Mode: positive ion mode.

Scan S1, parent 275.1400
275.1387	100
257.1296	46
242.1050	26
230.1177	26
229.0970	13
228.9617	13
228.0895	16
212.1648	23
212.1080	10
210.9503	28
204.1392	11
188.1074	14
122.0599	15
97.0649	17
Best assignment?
Precursor loses H2O to 257.1296, CH3NO to 230.1177. By mass alone: 122.0599 C7H8NO+, 97.0649 C6H9O+. Retention time: 4.2 min.

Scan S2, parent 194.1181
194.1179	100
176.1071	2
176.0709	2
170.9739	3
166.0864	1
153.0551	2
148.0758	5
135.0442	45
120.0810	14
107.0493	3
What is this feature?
Ion C11H16NO2+, likely [M+H]+ of C11H15NO2; structure open. Retention time: 4.2 min.
Annotated peaks: m/z 194.1179 C11H16NO2+ precursor; m/z 176.1071 C11H14NO+ loss of H2O; m/z 148.0758 C9H10NO+ loss of C2H6O; m/z 135.0442 C8H7O2+ loss of C3H9N; m/z 120.0810 C8H10N+ loss of C3H6O2; m/z 107.0493 C7H7O+ loss of C4H9NO

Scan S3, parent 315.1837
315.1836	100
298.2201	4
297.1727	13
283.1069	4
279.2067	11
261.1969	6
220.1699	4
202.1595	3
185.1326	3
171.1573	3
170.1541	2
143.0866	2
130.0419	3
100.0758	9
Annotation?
Precursor loses H2O to 297.1727, HCl to 279.2067. By mass alone: 170.1541 C10H20NO+, 100.0758 C5H10NO+. Formula candidates: C16H28ClN2O2+ (82% of fragment height). Retention time: 4.3 min.

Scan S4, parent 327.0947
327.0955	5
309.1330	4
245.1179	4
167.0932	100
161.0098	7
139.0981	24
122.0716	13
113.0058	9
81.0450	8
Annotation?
Best ion formula, uncertain: C13H19N4O2S2+. Retention time: 4.3 min.
Chance of each structure for C13H18N4O2S2 [M+H]+: C=CSSC(=CN(C=O)Cc1cnc(C)[nH]c1=N)CCO (0.41); not listed (0.59)
Annotated peaks: m/z 327.0955 C13H19N4O2S2+ precursor; m/z 167.0932 C7H11N4O+ loss of C6H8OS2; m/z 139.0981 C6H11N4+ loss of C7H8O2S2; m/z 122.0716 C6H8N3+; m/z 113.0058 C5H5OS+; m/z 81.0450 C4H5N2+

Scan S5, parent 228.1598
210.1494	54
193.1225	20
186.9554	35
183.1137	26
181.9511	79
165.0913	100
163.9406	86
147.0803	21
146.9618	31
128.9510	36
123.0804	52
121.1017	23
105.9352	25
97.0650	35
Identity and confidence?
The ion is C12H22NO3+. Retention time: 4.3 min.

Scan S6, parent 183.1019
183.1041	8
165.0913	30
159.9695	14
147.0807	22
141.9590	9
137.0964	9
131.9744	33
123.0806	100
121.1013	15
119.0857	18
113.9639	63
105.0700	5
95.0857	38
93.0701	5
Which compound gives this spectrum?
Ion C10H15O3+, likely [M+H]+ of C10H14O3; structure open. Retention time: 4.3 min.
Annotated peaks: m/z 165.0913 C10H13O2+ loss of H2O; m/z 147.0807 C10H11O+ loss of 2 H2O; m/z 137.0964 C9H13O+ loss of CH2O2; m/z 123.0806 C8H11O+ loss of C2H4O2; m/z 121.1013 C9H13+ loss of CH2O3; m/z 119.0857 C9H11+ loss of CH2O2 + H2O; m/z 105.0700 C8H9+ loss of C2H6O3; m/z 95.0857 C7H11+ loss of C3H4O3; m/z 93.0701 C7H9+ loss of C3H6O3

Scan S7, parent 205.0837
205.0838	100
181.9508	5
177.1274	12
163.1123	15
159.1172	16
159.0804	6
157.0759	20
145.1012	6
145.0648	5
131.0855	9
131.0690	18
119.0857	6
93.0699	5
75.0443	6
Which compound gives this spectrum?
Best ion formula, uncertain: C10H14NaO3+. This ion alone may not settle the call. Retention time: 4.4 min.

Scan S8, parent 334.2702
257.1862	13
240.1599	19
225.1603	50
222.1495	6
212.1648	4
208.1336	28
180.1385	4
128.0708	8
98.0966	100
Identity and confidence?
By mass alone: 128.0708 C6H10NO2+, 98.0966 C6H12N+. Formula candidates: C16H36N3O4+ (53% of fragment height). Retention time: 4.4 min.

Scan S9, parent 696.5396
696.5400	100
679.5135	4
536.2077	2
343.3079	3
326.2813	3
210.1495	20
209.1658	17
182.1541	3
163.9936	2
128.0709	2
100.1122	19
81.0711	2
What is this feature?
Best ion formula, uncertain: C36H70N7O6+. Retention time: 4.4 min.
Annotated peaks: m/z 696.5400 C36H70N7O6+ precursor; m/z 679.5135 C36H67N6O6+ loss of NH3; m/z 343.3079 C18H39N4O2+; m/z 326.2813 C18H36N3O2+; m/z 210.1495 C12H20NO2+; m/z 209.1658 C12H21N2O+; m/z 182.1541 C11H20NO+; m/z 128.0709 C6H10NO2+; m/z 100.1122 C6H14N+

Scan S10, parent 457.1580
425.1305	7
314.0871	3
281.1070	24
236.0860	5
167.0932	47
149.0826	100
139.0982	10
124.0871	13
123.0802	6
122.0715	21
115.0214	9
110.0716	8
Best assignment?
By mass alone: 167.0932 C7H11N4O+, 149.0826 C7H9N4+, 139.0982 C6H11N4+, 124.0871 C6H10N3+, 123.0802 C8H11O+, 122.0715 C6H8N3+, 110.0716 C5H8N3+. Formula candidates: C19H29N4O5S2+ (98% of fragment height). Retention time: 4.4 min.

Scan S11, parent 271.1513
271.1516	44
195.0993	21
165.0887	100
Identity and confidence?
Best ion formula, uncertain: C12H24NaO5+. This ion alone may not settle the call. Retention time: 4.4 min.
Annotated peaks: m/z 271.1516 C12H24NaO5+ precursor; m/z 195.0993 C9H16NaO3+ loss of C3H8O2; m/z 165.0887 C8H14NaO2+ loss of C4H10O3

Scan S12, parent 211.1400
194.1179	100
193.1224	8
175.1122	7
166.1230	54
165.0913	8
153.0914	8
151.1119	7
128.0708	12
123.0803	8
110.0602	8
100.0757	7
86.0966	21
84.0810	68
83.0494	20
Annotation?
By mass alone: 100.0757 C5H10NO+, 86.0966 C5H12N+, 84.0810 C5H10N+. Often a marker: 86.0966 (leucine or isoleucine immonium), 84.0810 (lysine or pipecolate immonium); isomers are possible. Retention time: 4.4 min.

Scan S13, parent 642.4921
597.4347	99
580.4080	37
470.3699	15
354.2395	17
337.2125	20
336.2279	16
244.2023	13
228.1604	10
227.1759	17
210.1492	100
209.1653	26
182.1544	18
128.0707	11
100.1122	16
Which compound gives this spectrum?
Precursor loses C2H7N to 597.4347. By mass alone: 128.0707 C6H10NO2+, 100.1122 C6H14N+. Retention time: 4.5 min.

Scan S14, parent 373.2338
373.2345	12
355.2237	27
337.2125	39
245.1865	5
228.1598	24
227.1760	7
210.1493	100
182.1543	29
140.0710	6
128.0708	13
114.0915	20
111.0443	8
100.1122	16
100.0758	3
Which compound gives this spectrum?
Tentatively O=C(O)CCCCC(=O)NCCCCCCNC(=O)CCCCC(=O)O or a related isomer (C18H32N2O6, [M+H]+). Retention time: 4.5 min.
Chance of each structure for C18H32N2O6 [M+H]+: O=C(O)CCCCC(=O)NCCCCCCNC(=O)CCCCC(=O)O (0.25); not listed (0.75)
Annotated peaks: m/z 373.2345 C18H33N2O6+ precursor; m/z 355.2237 C18H31N2O5+ loss of H2O; m/z 337.2125 C18H29N2O4+ loss of 2 H2O; m/z 245.1865 C12H25N2O3+ loss of C6H8O3; m/z 228.1598 C12H22NO3+ loss of C6H11NO3; m/z 227.1760 C12H23N2O2+ loss of C6H10O4; m/z 210.1493 C12H20NO2+ loss of C6H13NO4; m/z 182.1543 C11H20NO+ loss of C7H13NO5; m/z 140.0710 C7H10NO2+; m/z 128.0708 C6H10NO2+; m/z 114.0915 C6H12NO+; m/z 111.0443 C6H7O2+; m/z 100.1122 C6H14N+

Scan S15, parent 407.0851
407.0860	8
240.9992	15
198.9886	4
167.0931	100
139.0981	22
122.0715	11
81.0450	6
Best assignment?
By mass alone: 167.0931 C7H11N4O+, 139.0981 C6H11N4+, 122.0715 C6H8N3+, 81.0450 C4H5N2+. Formula candidates: C17H19N4O4S2+ (100% of fragment height). Retention time: 4.5 min.

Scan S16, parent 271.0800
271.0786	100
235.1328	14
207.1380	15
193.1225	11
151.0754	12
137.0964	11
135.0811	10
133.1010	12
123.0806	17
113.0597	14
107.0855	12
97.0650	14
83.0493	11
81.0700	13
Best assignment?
By mass alone: 137.0964 C9H13O+, 135.0811 C9H11O+, 133.1010 C10H13+, 123.0806 C8H11O+, 113.0597 C6H9O2+, 107.0855 C8H11+, 97.0650 C6H9O+, 83.0493 C5H7O+, 81.0700 C6H9+. Retention time: 4.5 min.

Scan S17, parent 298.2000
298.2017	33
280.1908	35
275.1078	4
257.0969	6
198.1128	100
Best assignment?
Ion C16H28NO4+, likely [M+H]+ of C16H27NO4; structure open. Retention time: 4.5 min.
Annotated peaks: m/z 298.2017 C16H28NO4+ precursor; m/z 280.1908 C16H26NO3+ loss of H2O; m/z 198.1128 C10H16NO3+ loss of C6H12O

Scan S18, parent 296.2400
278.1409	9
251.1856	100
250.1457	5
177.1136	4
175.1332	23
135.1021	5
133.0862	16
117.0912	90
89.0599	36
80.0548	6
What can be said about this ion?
By mass alone: 89.0599 C4H9O2+. Often a marker: 89.0599 (polyethylene glycol unit); isomers are possible. Retention time: 4.6 min.

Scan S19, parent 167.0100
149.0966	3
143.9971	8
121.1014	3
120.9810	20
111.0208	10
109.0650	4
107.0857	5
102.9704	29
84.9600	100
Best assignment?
Reads as calcium adduct ion (CaC3H8N2O2Na+). Retention time: 4.6 min.

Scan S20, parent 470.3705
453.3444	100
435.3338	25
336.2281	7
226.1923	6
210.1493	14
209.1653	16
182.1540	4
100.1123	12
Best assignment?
Tentatively O=C1CCCCC(=O)NCCCCCCNC(=O)CCCCC(=O)NCCCCCCN1 (C24H44N4O4, [M+NH4]+). Class: Lactams. Retention time: 4.6 min.
Chance of each structure for C24H44N4O4 [M+NH4]+: O=C1CCCCC(=O)NCCCCCCNC(=O)CCCCC(=O)NCCCCCCN1 (0.68); not listed (0.32)
Annotated peaks: m/z 453.3444 C24H45N4O4+ loss of NH3; m/z 435.3338 C24H43N4O3+ loss of H2O + NH3; m/z 226.1923 C12H24N3O+; m/z 210.1493 C12H20NO2+; m/z 209.1653 C12H21N2O+; m/z 100.1123 C6H14N+

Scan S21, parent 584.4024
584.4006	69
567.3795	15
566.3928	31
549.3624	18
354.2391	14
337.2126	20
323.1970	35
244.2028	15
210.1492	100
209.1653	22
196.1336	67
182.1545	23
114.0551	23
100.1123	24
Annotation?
Ion C29H54N5O7+, likely [M+H]+ of C29H53N5O7; structure open. Retention time: 4.7 min.
Annotated peaks: m/z 584.4006 C29H54N5O7+ precursor; m/z 566.3928 C29H52N5O6+ loss of H2O; m/z 354.2391 C18H32N3O4+; m/z 337.2126 C18H29N2O4+; m/z 323.1970 C17H27N2O4+; m/z 244.2028 C12H26N3O2+; m/z 210.1492 C12H20NO2+; m/z 209.1653 C12H21N2O+; m/z 196.1336 C11H18NO2+; m/z 182.1545 C11H20NO+; m/z 114.0551 C5H8NO2+; m/z 100.1123 C6H14N+

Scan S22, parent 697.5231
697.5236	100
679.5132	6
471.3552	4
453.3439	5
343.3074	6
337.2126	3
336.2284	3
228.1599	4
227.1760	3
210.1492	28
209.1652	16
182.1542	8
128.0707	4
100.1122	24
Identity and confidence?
Tentatively NCCCCCCNC(=O)CCCCC(=O)NCCCCCCNC(=O)CCCCC(=O)NCCCCCCNC(=O)CCCCC(=O)O (C36H68N6O7, [M+H]+). Retention time: 4.7 min.
Chance of each structure for C36H68N6O7 [M+H]+: NCCCCCCNC(=O)CCCCC(=O)NCCCCCCNC(=O)CCCCC(=O)NCCCCCCNC(=O)CCCCC(=O)O (0.69); not listed (0.31)
Annotated peaks: m/z 697.5236 C36H69N6O7+ precursor; m/z 679.5132 C36H67N6O6+ loss of H2O; m/z 471.3552 C24H47N4O5+; m/z 453.3439 C24H45N4O4+; m/z 343.3074 C18H39N4O2+; m/z 337.2126 C18H29N2O4+; m/z 336.2284 C18H30N3O3+; m/z 228.1599 C12H22NO3+; m/z 227.1760 C12H23N2O2+; m/z 210.1492 C12H20NO2+; m/z 209.1652 C12H21N2O+; m/z 182.1542 C11H20NO+; m/z 128.0707 C6H10NO2+; m/z 100.1122 C6H14N+

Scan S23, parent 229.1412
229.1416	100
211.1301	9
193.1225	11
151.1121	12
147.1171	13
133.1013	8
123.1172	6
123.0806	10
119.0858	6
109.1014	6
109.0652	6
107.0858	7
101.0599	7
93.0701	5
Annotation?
Ion C10H22NaO4+, likely [M+Na]+ of C10H22O4; structure open. This ion alone may not settle the call. Retention time: 4.7 min.
Annotated peaks: m/z 229.1416 C10H22NaO4+ precursor; m/z 211.1301 C10H20NaO3+ loss of H2O; m/z 151.1121 C10H15O+ loss of H7NaO3; m/z 133.1013 C10H13+ loss of H9NaO4; m/z 123.1172 C9H15+ loss of CH7NaO4; m/z 123.0806 C8H11O+ loss of C2H11NaO3; m/z 119.0858 C9H11+ loss of CH11NaO4; m/z 109.1014 C8H13+ loss of C2H9NaO4; m/z 109.0652 C7H9O+ loss of C3H13NaO3; m/z 107.0858 C8H11+ loss of C2H11NaO4; m/z 101.0599 C5H9O2+ loss of C5H13NaO2; m/z 93.0701 C7H9+ loss of C3H13NaO4

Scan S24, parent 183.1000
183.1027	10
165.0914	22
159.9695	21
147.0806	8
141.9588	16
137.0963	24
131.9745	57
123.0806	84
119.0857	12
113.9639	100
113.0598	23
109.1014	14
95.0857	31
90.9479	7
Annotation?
By mass alone: 165.0914 C10H13O2+, 137.0963 C9H13O+, 123.0806 C8H11O+, 119.0857 C9H11+, 113.0598 C6H9O2+, 109.1014 C8H13+, 95.0857 C7H11+. Retention time: 4.7 min.

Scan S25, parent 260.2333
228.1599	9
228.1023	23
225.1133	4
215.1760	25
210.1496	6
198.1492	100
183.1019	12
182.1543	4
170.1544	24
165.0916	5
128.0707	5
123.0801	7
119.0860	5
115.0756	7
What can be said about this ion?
Precursor loses C2H7N to 215.1760. By mass alone: 170.1544 C10H20NO+, 115.0756 C6H11O2+. Retention time: 4.8 min.

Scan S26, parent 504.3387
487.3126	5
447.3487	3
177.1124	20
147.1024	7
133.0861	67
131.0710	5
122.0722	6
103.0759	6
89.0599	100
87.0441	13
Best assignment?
Tentatively OCCOCCOCCOCCOCCCCOCCOCCOCCOCCOCCO or a related isomer (C22H46O11, [M+NH4]+). Retention time: 4.8 min.
Chance of each structure for C22H46O11 [M+NH4]+: CCOCCOCCOCCOCCOCCOCCOCCOCCOCCOCCO (0.30); OCCOCCOCCOCCOCCCCOCCOCCOCCOCCOCCO (0.03); not listed (0.67)
Annotated peaks: m/z 487.3126 C22H47O11+ loss of NH3; m/z 177.1124 C8H17O4+; m/z 147.1024 C7H15O3+; m/z 133.0861 C6H13O3+; m/z 131.0710 C6H11O3+; m/z 103.0759 C5H11O2+; m/z 89.0599 C4H9O2+; m/z 87.0441 C4H7O2+

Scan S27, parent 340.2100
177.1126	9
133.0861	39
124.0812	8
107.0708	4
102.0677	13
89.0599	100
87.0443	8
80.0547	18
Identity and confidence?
By mass alone: 133.0861 C6H13O3+, 89.0599 C4H9O2+, 87.0443 C4H7O2+. Often a marker: 133.0861 (polyethylene glycol unit), 89.0599 (polyethylene glycol unit); isomers are possible. Formula candidates: C16H31NNaO5+ (73% of fragment height). Retention time: 4.8 min.

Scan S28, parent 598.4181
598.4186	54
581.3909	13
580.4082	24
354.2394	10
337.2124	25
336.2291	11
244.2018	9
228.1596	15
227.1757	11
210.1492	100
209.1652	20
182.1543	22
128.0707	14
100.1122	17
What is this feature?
Ion C30H56N5O7+, likely [M+H]+ of C30H55N5O7; structure open. Retention time: 4.9 min.
Annotated peaks: m/z 598.4186 C30H56N5O7+ precursor; m/z 581.3909 C30H53N4O7+ loss of NH3; m/z 580.4082 C30H54N5O6+ loss of H2O; m/z 354.2394 C18H32N3O4+; m/z 337.2124 C18H29N2O4+; m/z 336.2291 C18H30N3O3+; m/z 244.2018 C12H26N3O2+; m/z 228.1596 C12H22NO3+; m/z 227.1757 C12H23N2O2+; m/z 210.1492 C12H20NO2+; m/z 209.1652 C12H21N2O+; m/z 182.1543 C11H20NO+; m/z 128.0707 C6H10NO2+; m/z 100.1122 C6H14N+

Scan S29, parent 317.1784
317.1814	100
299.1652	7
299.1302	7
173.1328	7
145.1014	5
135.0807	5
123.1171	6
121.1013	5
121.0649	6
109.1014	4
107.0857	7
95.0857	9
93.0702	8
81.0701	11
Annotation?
By mass alone: 173.1328 C13H17+, 145.1014 C11H13+, 123.1171 C9H15+, 121.1013 C9H13+, 109.1014 C8H13+, 107.0857 C8H11+, 95.0857 C7H11+, 93.0702 C7H9+, 81.0701 C6H9+. Formula candidates: C16H29O4S+ (77% of fragment height); C19H26ClN2+ (73% of fragment height). Retention time: 4.9 min.

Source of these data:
MS platform: Q-Exactive
Material: culture dissolved organic matter
Run type: medium control
Extract: filtered (DOM)
Study: Pseudonitzschia Metabolomes
Tags: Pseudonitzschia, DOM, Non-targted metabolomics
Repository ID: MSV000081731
